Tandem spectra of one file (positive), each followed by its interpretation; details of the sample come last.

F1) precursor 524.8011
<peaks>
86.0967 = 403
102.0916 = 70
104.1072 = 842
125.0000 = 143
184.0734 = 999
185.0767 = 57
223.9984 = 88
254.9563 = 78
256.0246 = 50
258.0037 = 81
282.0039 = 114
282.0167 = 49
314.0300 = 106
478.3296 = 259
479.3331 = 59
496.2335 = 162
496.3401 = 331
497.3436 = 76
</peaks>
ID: No annotation. Eluted at 1860 s.

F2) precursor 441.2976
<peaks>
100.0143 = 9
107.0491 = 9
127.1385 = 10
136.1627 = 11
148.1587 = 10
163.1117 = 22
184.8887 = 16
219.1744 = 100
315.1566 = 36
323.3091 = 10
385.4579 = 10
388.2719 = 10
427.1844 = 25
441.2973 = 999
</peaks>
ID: Tentative composition C26H42NaO4+. This ion alone may not settle the call. Eluted at 1933 s.
Peaks:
  m/z 107.0491 C7H7O+
  m/z 163.1117 C11H15O+
  m/z 219.1744 C15H23O+
  m/z 315.1566 C17H24NaO4+ loss of C9H18
  m/z 441.2973 C26H42NaO4+ precursor

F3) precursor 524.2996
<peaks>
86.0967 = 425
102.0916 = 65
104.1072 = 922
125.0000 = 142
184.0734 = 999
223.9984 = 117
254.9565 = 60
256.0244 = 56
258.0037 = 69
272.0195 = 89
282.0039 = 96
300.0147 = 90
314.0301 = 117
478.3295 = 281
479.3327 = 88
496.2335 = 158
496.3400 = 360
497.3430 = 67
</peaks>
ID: Tentatively the lipid PC 16:1;O (C24H46NO9P, [M+H]+). Eluted at 1859 s.
Peaks:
  m/z 86.0967 C5H12N+
  m/z 102.0916 C5H12NO+
  m/z 104.1072 C5H14NO+
  m/z 125.0000 C2H6O4P+
  m/z 184.0734 C5H15NO4P+

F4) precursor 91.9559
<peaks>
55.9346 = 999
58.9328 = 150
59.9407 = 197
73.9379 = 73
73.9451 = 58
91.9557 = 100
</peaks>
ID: Likely inorganic or metal-containing ion. Eluted at 2072 s.

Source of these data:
Species: Mus musculus
Mass spectrometer: Orbitrap ID-X
Preparation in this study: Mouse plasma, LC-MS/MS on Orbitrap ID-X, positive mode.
Time: 24 h
Material: plasma
Treatment: Daboia russelii venom
Method: positive mode, Orbitrap ID-X
Title: Snake Metabolomics bothrops Daboia
MassIVE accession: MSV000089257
